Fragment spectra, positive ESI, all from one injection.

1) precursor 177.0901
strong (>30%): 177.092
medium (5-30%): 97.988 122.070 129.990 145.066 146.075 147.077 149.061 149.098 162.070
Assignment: Ion formula probably C11H13O2+. This scan alone may not settle the call. Eluted at 197 s.

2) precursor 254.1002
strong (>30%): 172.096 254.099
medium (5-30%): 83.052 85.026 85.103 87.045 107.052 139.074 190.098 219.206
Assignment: Ion formula probably C10H17NNaO5+. Another ion of the same compound would help confirm this. Eluted at 201 s.

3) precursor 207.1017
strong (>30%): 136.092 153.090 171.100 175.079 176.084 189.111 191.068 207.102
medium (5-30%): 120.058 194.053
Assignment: The ion is C12H15O3+. Much of the strong signal is not assigned to this ion. Eluted at 203 s.

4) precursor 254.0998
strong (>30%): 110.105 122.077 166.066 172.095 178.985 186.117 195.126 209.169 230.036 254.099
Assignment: Ion formula probably C10H17NNaO5+. Another ion of the same compound would help confirm this. Much of the strong signal is not assigned to this ion. Eluted at 206 s.

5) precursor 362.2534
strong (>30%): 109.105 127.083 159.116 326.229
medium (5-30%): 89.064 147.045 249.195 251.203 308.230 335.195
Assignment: The ion is C18H36NO6+. This scan alone may not settle the call. Much of the strong signal is not assigned to this ion. Eluted at 206 s.

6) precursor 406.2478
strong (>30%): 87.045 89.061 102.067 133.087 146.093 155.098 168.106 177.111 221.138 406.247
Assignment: Small ions: 133.087 C6H13O3+, 87.045 C4H7O2+. Formula: undetermined. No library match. Eluted at 208 s.

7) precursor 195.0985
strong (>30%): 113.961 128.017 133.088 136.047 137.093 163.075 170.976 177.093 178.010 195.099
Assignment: Formula: undetermined. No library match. Eluted at 209 s.

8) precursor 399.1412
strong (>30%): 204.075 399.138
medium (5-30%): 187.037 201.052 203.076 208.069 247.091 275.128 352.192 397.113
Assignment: Ion formula probably C20H24NaO7+. Eluted at 212 s.

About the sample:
Species: Homo sapiens
MS platform: maXis
Preparation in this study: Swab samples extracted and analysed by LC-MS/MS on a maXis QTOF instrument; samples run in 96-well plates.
Material: skin of right hand
Project: Amazon skin and environmental samples
